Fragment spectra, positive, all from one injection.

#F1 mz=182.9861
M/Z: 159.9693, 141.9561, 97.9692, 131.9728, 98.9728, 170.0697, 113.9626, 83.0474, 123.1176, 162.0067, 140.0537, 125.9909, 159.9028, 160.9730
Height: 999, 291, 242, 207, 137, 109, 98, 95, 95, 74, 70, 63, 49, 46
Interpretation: Reads as inorganic or metal-containing ion. Confidence 0.80. Observed at 164 s.

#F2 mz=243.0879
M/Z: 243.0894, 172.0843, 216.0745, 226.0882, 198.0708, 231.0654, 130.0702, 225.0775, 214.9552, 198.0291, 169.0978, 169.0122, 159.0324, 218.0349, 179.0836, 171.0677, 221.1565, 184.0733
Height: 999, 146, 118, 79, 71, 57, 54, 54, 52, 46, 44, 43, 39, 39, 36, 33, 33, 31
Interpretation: Precursor loses H2O to 225.0775, C2H7N to 198.0291. No formula scored well. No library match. Observed at 169 s.

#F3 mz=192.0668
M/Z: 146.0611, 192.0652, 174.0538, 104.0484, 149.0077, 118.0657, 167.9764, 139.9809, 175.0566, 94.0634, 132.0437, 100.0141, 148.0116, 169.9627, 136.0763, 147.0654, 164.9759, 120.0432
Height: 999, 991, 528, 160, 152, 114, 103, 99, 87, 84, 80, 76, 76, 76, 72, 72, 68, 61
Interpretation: Precursor loses CH2O2 to 146.0611, C2H2O3 to 118.0657. Fragments with one fitting formula: 118.0657 C8H8N+. No formula scored well. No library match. Observed at 171 s.

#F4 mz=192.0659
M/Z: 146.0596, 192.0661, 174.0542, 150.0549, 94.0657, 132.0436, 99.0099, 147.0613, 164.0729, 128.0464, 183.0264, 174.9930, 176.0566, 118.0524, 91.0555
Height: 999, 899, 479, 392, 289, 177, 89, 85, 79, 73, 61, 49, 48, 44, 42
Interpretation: Ion C10H10NO3+, likely [M+H]+ of C10H9NO3; structure open. Confidence 0.85. Observed at 172 s.
Assigned peaks: 94.0657 C6H8N+ | 132.0436 C8H6NO+ | 146.0596 C9H8NO+ | 150.0549 C8H8NO2+ | 174.0542 C10H8NO2+ | 192.0661 C10H10NO3+ precursor

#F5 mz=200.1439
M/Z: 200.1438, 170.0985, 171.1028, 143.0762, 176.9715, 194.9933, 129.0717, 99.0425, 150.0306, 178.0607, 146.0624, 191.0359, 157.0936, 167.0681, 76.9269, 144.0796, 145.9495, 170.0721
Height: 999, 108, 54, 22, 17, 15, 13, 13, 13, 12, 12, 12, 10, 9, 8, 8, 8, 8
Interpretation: Composition C14H18N+; not identified further. A better scan would help confirm this. Observed at 173 s.

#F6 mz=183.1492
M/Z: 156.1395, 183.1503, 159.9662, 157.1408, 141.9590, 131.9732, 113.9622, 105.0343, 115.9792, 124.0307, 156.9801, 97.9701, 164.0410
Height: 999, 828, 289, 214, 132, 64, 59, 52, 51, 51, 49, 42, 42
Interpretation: Composition C10H19N2O+; not identified further. A better scan would help confirm this. Observed at 183 s.

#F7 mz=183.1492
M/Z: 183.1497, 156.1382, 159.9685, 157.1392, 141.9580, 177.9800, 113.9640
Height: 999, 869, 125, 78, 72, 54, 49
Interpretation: Ion C10H19N2O+, likely [M+H]+ of C10H18N2O; structure open. A better scan would help confirm this. Confidence 0.86. Observed at 185 s.
Assigned peaks: 156.1382 C9H18NO+ | 183.1497 C10H19N2O+ precursor

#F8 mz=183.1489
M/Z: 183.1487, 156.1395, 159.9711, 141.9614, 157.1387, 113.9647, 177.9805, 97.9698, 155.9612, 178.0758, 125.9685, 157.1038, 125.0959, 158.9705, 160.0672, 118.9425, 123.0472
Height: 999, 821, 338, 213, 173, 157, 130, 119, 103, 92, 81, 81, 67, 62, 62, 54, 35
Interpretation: Composition C10H19N2O+; not identified further. A better scan would help confirm this. Observed at 186 s.

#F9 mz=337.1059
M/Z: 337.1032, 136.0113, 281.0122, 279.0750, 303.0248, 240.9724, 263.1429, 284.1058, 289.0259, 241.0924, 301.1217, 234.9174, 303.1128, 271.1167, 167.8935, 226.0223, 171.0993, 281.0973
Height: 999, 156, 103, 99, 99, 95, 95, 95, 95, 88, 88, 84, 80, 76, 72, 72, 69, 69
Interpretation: Tentative composition C18H18NaO5+. Another ion of the same compound would help confirm this. Observed at 187 s.

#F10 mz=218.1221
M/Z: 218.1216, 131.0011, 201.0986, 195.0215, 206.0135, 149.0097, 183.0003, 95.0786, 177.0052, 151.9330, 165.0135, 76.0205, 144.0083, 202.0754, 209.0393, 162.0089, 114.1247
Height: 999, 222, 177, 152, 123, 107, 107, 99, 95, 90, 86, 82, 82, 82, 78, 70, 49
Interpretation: Tentative composition C10H20NO2S+. The call may need more than this one scan. Observed at 188 s.

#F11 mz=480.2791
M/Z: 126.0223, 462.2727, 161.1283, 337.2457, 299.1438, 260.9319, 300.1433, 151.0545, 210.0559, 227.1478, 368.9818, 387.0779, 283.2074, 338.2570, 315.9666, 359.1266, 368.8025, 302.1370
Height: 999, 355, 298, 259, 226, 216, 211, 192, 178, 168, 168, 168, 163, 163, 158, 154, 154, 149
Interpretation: Fragments with one fitting formula: 161.1283 C7H17N2O2+, 151.0545 C12H7+. No formula scored well. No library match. Observed at 220 s.

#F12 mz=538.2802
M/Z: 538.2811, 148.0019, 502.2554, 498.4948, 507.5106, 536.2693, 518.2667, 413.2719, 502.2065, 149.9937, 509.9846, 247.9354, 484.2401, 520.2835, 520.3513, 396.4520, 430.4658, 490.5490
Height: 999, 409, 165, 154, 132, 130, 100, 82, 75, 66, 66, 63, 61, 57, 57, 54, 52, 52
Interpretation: Composition C26H45NNaO7S+; not identified further. A better scan would help confirm this. Observed at 221 s.

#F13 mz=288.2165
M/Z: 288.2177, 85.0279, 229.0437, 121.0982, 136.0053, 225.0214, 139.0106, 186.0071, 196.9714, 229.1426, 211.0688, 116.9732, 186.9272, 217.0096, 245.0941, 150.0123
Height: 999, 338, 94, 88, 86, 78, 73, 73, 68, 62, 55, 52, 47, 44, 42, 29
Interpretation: Tentative composition C15H30NO4+. A better scan would help confirm this. Observed at 221 s.

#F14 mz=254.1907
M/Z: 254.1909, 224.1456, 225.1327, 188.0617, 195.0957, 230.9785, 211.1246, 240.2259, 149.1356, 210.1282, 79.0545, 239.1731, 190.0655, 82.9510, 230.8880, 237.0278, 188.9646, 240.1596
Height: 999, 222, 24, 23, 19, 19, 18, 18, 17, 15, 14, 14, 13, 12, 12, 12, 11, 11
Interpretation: Tentative composition C18H24N+. A better scan would help confirm this. Observed at 228 s.

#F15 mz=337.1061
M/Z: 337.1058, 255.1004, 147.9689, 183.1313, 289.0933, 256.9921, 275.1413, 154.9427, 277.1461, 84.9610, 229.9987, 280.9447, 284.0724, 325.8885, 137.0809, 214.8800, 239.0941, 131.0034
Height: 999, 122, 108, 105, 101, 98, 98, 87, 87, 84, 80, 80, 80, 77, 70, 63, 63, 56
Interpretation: Tentative composition C20H17O5+. A better scan would help confirm this. Observed at 229 s.

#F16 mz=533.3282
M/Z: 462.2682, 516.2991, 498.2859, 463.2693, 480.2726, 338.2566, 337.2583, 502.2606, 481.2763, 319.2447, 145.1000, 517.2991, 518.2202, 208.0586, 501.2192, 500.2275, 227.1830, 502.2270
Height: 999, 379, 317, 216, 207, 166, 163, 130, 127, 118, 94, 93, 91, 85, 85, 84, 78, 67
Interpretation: [M+NH4]+ of C26H45NO7S; probably Taurocholic acid, CC(CCC(=O)NCCS(=O)(=O)O)C1CCC2C3C(O)CC4CC(O)CCC4(C)C3CC(O)C12C or a near isomer. Confidence 0.81. Observed at 251 s.
Assigned peaks: 227.1830 C14H27S+ | 319.2447 C21H35S+ | 337.2583 C17H37O6+ | 338.2566 C19H34N2O3+• | 462.2682 C26H40NO4S+ | 516.2991 C26H46NO7S+
Structure candidates for C26H45NO7S [M+NH4]+, most likely first: Taurocholic acid, CC(CCC(=O)NCCS(=O)(=O)O)C1CCC2C3C(O)CC4CC(O)CCC4(C)C3CC(O)C12C 0.21 | CC(CCC(=O)NCCS(=O)(=O)O)C1CCC2C3(O)CCC4CC(O)CCC4(C)C3CC(O)C12C 0.09 | CC(CCC(=O)NCCS(=O)(=O)O)C1CCC2C3C(O)CC4CC(O)CCC4(C)C3(O)CCC12C 0.05 | CC1CC(O)CC2CC(O)C3C(CC(O)C4(C)C(C(C)CCC(=O)NCCS(=O)(=O)O)CCC34)C12 0.05 | CC(CCC(=O)NCCS(=O)(=O)O)C1C(O)CC2C3C(O)CC4CC(O)CCC4(C)C3CCC21C 0.04 | none of these 0.56

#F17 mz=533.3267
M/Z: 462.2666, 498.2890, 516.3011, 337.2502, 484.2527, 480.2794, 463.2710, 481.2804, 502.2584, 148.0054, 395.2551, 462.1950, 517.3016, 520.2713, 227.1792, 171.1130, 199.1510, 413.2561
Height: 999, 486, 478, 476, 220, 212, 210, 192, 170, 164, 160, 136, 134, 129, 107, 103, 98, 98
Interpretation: [M+NH4]+ of C26H45NO7S; probably Taurocholic acid, CC(CCC(=O)NCCS(=O)(=O)O)C1CCC2C3C(O)CC4CC(O)CCC4(C)C3CC(O)C12C or a near isomer. Confidence 0.79. Observed at 252 s.
Assigned peaks: 148.0054 C4H6NO3S+ | 171.1130 C8H15N2O2+ | 199.1510 C12H23S+ | 227.1792 C17H23+ | 395.2551 C21H35N2O5+ | 413.2561 C19H41O7S+ | 462.2666 C26H40NO4S+ | 480.2794 C26H42NO5S+ | 498.2890 C26H44NO6S+
Structure candidates for C26H45NO7S [M+NH4]+, most likely first: Taurocholic acid, CC(CCC(=O)NCCS(=O)(=O)O)C1CCC2C3C(O)CC4CC(O)CCC4(C)C3CC(O)C12C 0.21 | CC(CCC(=O)NCCS(=O)(=O)O)C1CCC2C3(O)CCC4CC(O)CCC4(C)C3CC(O)C12C 0.09 | CC(CCC(=O)NCCS(=O)(=O)O)C1CCC2C3C(O)CC4CC(O)CCC4(C)C3(O)CCC12C 0.05 | CC1CC(O)CC2CC(O)C3C(CC(O)C4(C)C(C(C)CCC(=O)NCCS(=O)(=O)O)CCC34)C12 0.05 | CC(CCC(=O)NCCS(=O)(=O)O)C1C(O)CC2C3C(O)CC4CC(O)CCC4(C)C3CCC21C 0.04 | none of these 0.56

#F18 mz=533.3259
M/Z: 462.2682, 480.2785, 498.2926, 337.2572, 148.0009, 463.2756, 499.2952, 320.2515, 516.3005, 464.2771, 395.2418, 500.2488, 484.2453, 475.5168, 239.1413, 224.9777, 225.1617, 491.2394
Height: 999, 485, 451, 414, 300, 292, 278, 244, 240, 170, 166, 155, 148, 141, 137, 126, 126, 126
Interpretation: [M+NH4]+ of C26H45NO7S; a weak lead is Taurocholic acid, CC(CCC(=O)NCCS(=O)(=O)O)C1CCC2C3C(O)CC4CC(O)CCC4(C)C3CC(O)C12C or something close to it. Confidence 0.58. Observed at 253 s.
Assigned peaks: 337.2572 C17H37O6+ | 395.2418 C22H35O6+ | 462.2682 C26H40NO4S+ | 463.2756 C26H41NO4S+• | 480.2785 C26H42NO5S+ | 499.2952 C26H45NO6S+• | 516.3005 C26H46NO7S+
Structure candidates for C26H45NO7S [M+NH4]+, most likely first: Taurocholic acid, CC(CCC(=O)NCCS(=O)(=O)O)C1CCC2C3C(O)CC4CC(O)CCC4(C)C3CC(O)C12C 0.28 | CC(CCC(=O)NCCS(=O)(=O)O)C1CCC2C3CC(O)C4CC(O)CCC4(C)C3CC(O)C12C 0.12 | taurohyocholic acid, CC(CCC(=O)NCCS(=O)(=O)O)C1CCC2C3C(O)C(O)C4CC(O)CCC4(C)C3CCC12C 0.07 | CC(CCC(=O)NCCS(=O)(=O)O)C1CCC2(O)C3C(O)CC4CC(O)CCC4(C)C3CCC12C 0.03 | none of these 0.50

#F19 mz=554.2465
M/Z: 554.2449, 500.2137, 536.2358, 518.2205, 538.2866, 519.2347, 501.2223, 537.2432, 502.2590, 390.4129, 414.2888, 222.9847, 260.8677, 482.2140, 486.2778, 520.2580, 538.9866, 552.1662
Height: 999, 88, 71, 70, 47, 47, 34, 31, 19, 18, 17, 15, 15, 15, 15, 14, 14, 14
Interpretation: Precursor loses H2O to 536.2358, H2S to 520.2580, 3 H2O to 500.2137. No formula scored well. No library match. Observed at 254 s.

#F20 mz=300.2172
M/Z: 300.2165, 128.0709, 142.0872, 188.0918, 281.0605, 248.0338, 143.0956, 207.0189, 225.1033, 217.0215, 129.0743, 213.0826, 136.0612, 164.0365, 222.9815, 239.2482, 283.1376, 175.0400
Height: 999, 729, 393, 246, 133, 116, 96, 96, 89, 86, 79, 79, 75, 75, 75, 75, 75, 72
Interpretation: Composition C16H30NO4+; not identified further. Observed at 254 s.

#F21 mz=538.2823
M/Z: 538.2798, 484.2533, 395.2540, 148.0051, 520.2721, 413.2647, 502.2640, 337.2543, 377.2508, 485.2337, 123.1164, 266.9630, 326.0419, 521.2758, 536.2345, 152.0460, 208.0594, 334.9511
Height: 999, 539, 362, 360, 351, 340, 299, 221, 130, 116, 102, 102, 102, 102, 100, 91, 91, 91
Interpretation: Composition C26H45NNaO7S+; not identified further. Observed at 254 s.

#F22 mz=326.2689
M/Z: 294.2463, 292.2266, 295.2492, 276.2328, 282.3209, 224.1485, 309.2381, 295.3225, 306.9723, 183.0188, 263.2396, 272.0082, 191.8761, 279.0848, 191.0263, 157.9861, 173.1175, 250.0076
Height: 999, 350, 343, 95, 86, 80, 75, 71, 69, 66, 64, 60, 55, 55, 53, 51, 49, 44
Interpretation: Tentative composition C19H36NO3+. Some main peaks are unassigned, so the spectrum may be mixed. Observed at 255 s.

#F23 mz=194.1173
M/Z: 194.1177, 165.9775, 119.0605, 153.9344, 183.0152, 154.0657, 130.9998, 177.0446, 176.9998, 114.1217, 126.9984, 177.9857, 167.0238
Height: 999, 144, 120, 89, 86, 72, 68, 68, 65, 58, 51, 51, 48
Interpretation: Tentative composition C11H16NO2+. A better scan would help confirm this. Observed at 257 s.

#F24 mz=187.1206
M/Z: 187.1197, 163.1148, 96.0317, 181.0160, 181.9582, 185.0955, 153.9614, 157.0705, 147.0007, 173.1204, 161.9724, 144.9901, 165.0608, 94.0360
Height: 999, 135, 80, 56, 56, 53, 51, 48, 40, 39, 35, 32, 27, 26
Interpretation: Composition C10H16N2Na+; not identified further. Another ion of the same compound would help confirm this. Observed at 267 s.

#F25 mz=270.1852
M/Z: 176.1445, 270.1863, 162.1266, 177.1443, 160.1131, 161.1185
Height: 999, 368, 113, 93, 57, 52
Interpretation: Composition C18H24NO+; not identified further. A better scan would help confirm this. Observed at 273 s.

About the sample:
Sample origin: Mus musculus
Mass spectrometer: maXis
Material: fetal intestine
Treatment: poly I:C, Streptococcus
Data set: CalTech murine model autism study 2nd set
